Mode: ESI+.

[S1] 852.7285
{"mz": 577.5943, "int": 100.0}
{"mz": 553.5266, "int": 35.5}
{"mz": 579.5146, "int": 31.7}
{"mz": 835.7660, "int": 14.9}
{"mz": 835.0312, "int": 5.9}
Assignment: Best ion formula, uncertain: C51H98NO8+. A better scan would help confirm this. Observed at 66.9 min.

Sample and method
Species: Homo sapiens
Instrument: LTQ Orbitrap Velos
Sample: treatment: MERS-CoV expressing RFP infection; time: 0 hours; material: Calu-3 2B4 cells; method: lipidomics, positive mode
Title: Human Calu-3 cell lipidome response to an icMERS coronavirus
